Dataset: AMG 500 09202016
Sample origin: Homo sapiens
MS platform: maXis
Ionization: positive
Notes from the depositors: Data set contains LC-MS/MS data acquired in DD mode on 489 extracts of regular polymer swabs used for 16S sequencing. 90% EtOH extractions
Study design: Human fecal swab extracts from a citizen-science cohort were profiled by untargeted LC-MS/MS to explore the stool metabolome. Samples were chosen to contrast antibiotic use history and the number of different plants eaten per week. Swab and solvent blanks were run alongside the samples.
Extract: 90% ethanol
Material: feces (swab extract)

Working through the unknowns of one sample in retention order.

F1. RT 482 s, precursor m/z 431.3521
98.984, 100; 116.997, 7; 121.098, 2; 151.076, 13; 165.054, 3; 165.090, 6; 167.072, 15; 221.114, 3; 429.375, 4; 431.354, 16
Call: Tentative composition C28H47O3+. A better scan would help confirm this. Some main peaks are unassigned, so the spectrum may be mixed.

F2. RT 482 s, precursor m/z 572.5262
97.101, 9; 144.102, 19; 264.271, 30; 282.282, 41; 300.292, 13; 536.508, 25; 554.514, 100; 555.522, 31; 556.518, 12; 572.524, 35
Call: Neutral losses: H2O to 554.514. Peaks explained: 554.514 C34H68NO4+, 282.282 C18H36NO+. Likely formula C34H69NO5 ([M+H]+, ion C34H70NO5+). Class: Sphingolipids.

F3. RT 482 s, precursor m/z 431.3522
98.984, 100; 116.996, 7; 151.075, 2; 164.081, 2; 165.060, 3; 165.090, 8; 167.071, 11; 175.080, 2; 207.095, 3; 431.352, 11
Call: Tentative composition C28H47O3+. A better scan would help confirm this. Some main peaks are unassigned, so the spectrum may be mixed.

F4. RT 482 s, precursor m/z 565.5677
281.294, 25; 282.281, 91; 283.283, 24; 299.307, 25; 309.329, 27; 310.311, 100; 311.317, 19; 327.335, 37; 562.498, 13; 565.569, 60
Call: Assigned ions: 310.311 C20H40NO+, 309.329 C20H41N2+, 282.281 C18H36NO+. Likely N-[2-(hexadecanoylamino)ethyl]octadecanamide, CCCCCCCCCCCCCCCCCC(=O)NCCNC(=O)CCCCCCCCCCCCCCC or a close isomer (C36H72N2O2, [M+H]+).
Structure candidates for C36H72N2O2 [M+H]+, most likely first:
N-[2-(hexadecanoylamino)ethyl]octadecanamide, CCCCCCCCCCCCCCCCCC(=O)NCCNC(=O)CCCCCCCCCCCCCCC (71%)
not listed (29%)

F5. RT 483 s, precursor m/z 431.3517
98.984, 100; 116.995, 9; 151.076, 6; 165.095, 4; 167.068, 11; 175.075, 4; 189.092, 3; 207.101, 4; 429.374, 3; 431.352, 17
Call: Tentative composition C28H47O3+. A better scan would help confirm this. Some main peaks are unassigned, so the spectrum may be mixed.

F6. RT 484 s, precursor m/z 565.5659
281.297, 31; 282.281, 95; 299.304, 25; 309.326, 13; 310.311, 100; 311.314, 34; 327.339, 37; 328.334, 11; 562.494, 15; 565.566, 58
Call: Peaks explained: 327.339 C20H43N2O+, 310.311 C20H40NO+, 282.281 C18H36NO+. Likely N-[2-(hexadecanoylamino)ethyl]octadecanamide, CCCCCCCCCCCCCCCCCC(=O)NCCNC(=O)CCCCCCCCCCCCCCC or a close isomer (C36H72N2O2, [M+H]+).
Structure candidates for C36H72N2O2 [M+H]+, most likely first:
N-[2-(hexadecanoylamino)ethyl]octadecanamide, CCCCCCCCCCCCCCCCCC(=O)NCCNC(=O)CCCCCCCCCCCCCCC (71%)
not listed (29%)

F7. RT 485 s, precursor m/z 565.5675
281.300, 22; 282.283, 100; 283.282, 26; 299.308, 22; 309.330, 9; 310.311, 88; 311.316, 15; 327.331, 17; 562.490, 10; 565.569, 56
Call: Ion formula C36H73N2O2+; adduct and structure open. A better scan would help confirm this.

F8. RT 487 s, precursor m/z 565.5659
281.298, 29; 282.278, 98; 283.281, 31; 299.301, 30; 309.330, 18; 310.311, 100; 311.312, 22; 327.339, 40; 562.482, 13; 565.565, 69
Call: Fragment formulas: 327.339 C20H43N2O+, 310.311 C20H40NO+, 282.278 C18H36NO+, 281.298 C18H37N2+. Tentative composition C36H73N2O2+.
Structure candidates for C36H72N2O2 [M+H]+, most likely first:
N-[2-(hexadecanoylamino)ethyl]octadecanamide, CCCCCCCCCCCCCCCCCC(=O)NCCNC(=O)CCCCCCCCCCCCCCC (29%)
N-[4-(hexadecanoylamino)butyl]hexadecanamide, CCCCCCCCCCCCCCCC(=O)NCCCCNC(=O)CCCCCCCCCCCCCCC (6%)
not listed (65%)

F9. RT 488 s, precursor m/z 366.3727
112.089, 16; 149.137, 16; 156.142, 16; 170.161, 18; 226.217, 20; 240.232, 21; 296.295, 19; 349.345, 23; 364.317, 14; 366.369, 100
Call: Neutral losses: NH3 to 349.345.

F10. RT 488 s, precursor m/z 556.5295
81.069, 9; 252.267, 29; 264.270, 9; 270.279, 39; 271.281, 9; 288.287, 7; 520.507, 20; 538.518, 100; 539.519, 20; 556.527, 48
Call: Neutral losses: H2O to 538.518, 2 H2O to 520.507. Ion formula C34H70NO4+; adduct and structure open. A better scan would help confirm this.

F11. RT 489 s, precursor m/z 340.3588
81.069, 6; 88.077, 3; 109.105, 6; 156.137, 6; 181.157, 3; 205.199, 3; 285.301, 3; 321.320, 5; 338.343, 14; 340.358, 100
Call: Peaks explained: 88.077 C4H10NO+, 81.069 C6H9+. Tentative composition C22H46NO+.

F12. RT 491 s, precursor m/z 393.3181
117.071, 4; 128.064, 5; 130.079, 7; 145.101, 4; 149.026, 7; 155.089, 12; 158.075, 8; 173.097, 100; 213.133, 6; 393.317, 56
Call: Likely formula C28H40O ([M+H]+, ion C28H41O+). A better scan would help confirm this.
Structure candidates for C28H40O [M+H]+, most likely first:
ergosta-4,6,8,22-tetraen-3-one, CC(C)C(C)C=CC(C)C1CCC2C3=C(CCC21C)C1(C)CCC(=O)C=C1C=C3 (30%)
Cc1c2c(cc3c1CCC1(C)C3CCC1C(C)C=CC(C)C(C)C)CCC(=O)C2 (in silico) (3%)
not listed (67%)

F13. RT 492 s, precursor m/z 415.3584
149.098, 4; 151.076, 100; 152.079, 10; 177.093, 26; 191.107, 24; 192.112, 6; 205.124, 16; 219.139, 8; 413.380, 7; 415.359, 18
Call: Peaks explained: 177.093 C11H13O2+, 151.076 C9H11O2+. Tentative composition C28H47O2+.
Structure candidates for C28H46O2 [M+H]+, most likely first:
CC(C)=CCCC(C)CCCC(C)CCCC1(C)CCc2cc(O)c(C)c(C)c2O1 (22%)
CC(C)=CCCC(C)CCCC(C)CCCC1(C)CCc2c(C)c(O)cc(C)c2O1 (13%)
not listed (65%)

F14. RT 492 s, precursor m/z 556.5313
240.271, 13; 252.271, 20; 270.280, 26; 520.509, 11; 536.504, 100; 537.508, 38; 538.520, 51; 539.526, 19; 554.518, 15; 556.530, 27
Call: Neutral losses: H2O to 538.520, 2 H2O to 520.509. Main product ions: 538.520 C34H68NO3+, 520.509 C34H66NO2+, 270.280 C17H36NO+, 240.271 C16H34N+. Ion formula C34H70NO4+; adduct and structure open.

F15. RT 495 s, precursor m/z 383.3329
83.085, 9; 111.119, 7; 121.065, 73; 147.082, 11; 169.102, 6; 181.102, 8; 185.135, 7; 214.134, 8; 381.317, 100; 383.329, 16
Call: Ion formula C27H43O+; adduct and structure open. A better scan would help confirm this.

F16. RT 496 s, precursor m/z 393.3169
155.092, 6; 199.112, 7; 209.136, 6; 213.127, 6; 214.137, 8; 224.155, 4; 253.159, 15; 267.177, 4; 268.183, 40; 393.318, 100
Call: Peaks explained: 253.159 C18H21O+, 199.112 C14H15O+. Tentative composition C28H41O+.
Structure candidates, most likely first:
C=C1C(c2ccc3c(c2C)C=CC(C)(C)O3)=CC(C)(CCCCCC)CC1(C)C as [M+H]+ (14%)
Ananstrep C, CC(C)C(C)C=CC(C)C1CCC2C3=C(CCC21C)C1(C)CCC(O)CC12OC2C3O as [M+H-2H2O]+ (6%)
not listed (80%)

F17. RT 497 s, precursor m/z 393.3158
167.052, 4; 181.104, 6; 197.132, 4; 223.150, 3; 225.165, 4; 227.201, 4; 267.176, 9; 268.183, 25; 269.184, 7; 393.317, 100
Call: Tentative composition C28H41O+. A better scan would help confirm this.
Structure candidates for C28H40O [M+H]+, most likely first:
C=C(C=CC(C)C1CCC2C3=CC=C4CCCCC4(C)C3CCC21C)C(C)C=O (22%)
C=C1CCC(O)CC1=CC=C1C=CCC2(C)C1CCC2C(C)C=CC(=C)C(C)C (8%)
not listed (70%)

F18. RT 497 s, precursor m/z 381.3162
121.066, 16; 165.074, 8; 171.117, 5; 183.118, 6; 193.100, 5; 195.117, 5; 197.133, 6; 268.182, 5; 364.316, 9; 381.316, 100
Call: Fragments: 197.133 C15H17+, 183.118 C14H15+, 121.066 C8H9O+. Tentative composition C27H41O+.
Structure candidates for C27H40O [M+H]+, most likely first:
Neoergosterol, CC(C)C(C)C=CC(C)C1CCC2c3ccc4c(c3CCC21C)CCC(O)C4 (14%)
CC(C)CCCC(C)C1CC=C2C3=C(CCC21C)C1(C)C=CC(=O)CC1CC3 (4%)
not listed (82%)

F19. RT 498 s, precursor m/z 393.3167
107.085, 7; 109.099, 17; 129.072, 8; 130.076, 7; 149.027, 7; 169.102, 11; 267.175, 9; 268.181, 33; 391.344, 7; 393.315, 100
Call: Assigned ions: 267.175 C19H23O+, 169.102 C13H13+. Tentative composition C28H41O+.

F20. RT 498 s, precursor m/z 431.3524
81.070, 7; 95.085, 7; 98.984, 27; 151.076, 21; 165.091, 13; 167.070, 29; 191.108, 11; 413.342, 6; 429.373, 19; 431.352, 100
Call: Neutral losses: H2O to 413.342. Tentative composition C28H47O3+. A better scan would help confirm this.

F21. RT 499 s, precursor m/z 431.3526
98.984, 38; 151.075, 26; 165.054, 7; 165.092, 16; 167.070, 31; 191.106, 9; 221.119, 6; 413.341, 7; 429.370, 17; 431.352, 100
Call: Neutral losses: H2O to 413.341. Tentative composition C28H47O3+. A better scan would help confirm this.

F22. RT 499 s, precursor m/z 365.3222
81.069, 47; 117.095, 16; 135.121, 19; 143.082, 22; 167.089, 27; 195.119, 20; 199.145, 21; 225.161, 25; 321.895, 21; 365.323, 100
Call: Tentative composition C27H41+. A better scan would help confirm this. Some main peaks are unassigned, so the spectrum may be mixed.

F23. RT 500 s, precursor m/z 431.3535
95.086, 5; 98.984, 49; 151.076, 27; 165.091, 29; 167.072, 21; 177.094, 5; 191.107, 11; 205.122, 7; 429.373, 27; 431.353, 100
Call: Tentative composition C28H47O3+. A better scan would help confirm this.

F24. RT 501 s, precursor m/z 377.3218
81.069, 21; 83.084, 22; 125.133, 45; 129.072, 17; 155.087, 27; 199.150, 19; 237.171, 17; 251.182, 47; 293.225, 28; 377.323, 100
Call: Tentative composition C28H41+. A better scan would help confirm this.

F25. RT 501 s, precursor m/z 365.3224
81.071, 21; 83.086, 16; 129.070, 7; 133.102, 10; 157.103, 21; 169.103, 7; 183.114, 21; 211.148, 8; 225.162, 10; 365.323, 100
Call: Tentative composition C27H41+. A better scan would help confirm this.

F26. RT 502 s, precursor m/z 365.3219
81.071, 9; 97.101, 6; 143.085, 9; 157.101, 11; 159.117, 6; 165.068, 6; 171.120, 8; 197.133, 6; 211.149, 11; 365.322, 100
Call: Main product ions: 211.149 C16H19+, 197.133 C15H17+, 157.101 C12H13+, 143.085 C11H11+, 97.101 C7H13+, 81.071 C6H9+. Tentative composition C27H41+.

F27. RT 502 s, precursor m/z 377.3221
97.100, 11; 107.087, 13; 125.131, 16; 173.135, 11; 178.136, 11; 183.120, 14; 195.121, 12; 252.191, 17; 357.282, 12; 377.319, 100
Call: Main product ions: 107.087 C8H11+, 97.100 C7H13+. Tentative composition C28H41+.

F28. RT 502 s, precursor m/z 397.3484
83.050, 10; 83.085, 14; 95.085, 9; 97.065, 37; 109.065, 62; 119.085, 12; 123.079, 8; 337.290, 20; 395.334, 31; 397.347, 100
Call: Fragment formulas: 337.290 C25H37+, 109.065 C7H9O+, 97.065 C6H9O+. Likely formula C28H44O ([M+H]+, ion C28H45O+).
Structure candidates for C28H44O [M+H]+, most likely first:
C=CC(C)CCCC(C)C1CCC2C3CCC4=CC(=O)CCC4(C)C3CCC12C (14%)
C=C(C)C(C)CCC(C)C1CCC2C3CCC4=CC(=O)CCC4(C)C3CCC12C (12%)
CC(C)=C(C)CCC(C)C1CCC2C3CCC4=CC(=O)CCC4(C)C3CCC12C (10%)
Ergosta-4,24(28)-dien-3-one, C=C(CCC(C)C1CCC2C3CCC4=CC(=O)CCC4(C)C3CCC12C)C(C)C (5%)
not listed (59%)

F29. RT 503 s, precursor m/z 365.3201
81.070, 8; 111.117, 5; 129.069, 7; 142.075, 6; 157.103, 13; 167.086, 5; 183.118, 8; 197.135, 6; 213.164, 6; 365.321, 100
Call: Tentative composition C27H41+. A better scan would help confirm this.

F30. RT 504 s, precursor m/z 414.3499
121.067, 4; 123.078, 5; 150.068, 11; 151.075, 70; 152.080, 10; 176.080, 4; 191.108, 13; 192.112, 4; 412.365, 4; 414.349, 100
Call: Candidate ion formulas, none certain: C26H44N3O+ (score 0.09, explains 37%).

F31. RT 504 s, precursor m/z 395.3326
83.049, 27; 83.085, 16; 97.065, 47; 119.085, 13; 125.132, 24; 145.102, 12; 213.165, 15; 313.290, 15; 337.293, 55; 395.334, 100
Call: Fragment formulas: 97.065 C6H9O+, 83.049 C5H7O+. Likely formula C28H42O ([M+H]+, ion C28H43O+).
Structure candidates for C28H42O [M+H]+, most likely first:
CC(C)C(C)C=CC(C)C1CCC2C3C=CC4=CC(=O)CCC4(C)C3CCC12C (32%)
CC(C)C(C)C=CC(C)C1CCC2C1CCC1C3(C)CCC(=O)C=C3C=CC21C (10%)
not listed (58%)

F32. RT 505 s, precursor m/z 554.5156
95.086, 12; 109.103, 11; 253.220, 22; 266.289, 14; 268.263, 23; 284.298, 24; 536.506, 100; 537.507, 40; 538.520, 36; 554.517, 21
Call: Neutral losses: H2O to 536.506. Assigned ions: 536.506 C34H66NO3+, 268.263 C17H34NO+, 95.086 C7H11+. Likely formula C34H67NO4 ([M+H]+, ion C34H68NO4+).

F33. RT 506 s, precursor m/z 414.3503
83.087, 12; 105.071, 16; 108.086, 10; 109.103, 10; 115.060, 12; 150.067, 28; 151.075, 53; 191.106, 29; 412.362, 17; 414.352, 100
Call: Small ions: 83.087 C6H11+.

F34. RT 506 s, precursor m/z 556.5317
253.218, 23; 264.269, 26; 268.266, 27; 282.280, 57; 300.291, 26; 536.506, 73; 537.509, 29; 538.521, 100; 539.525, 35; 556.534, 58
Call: Neutral losses: H2O to 538.521. Fragments: 538.521 C34H68NO3+, 300.291 C18H38NO2+, 282.280 C18H36NO+, 268.266 C17H34NO+. Likely formula C34H69NO4 ([M+H]+, ion C34H70NO4+).
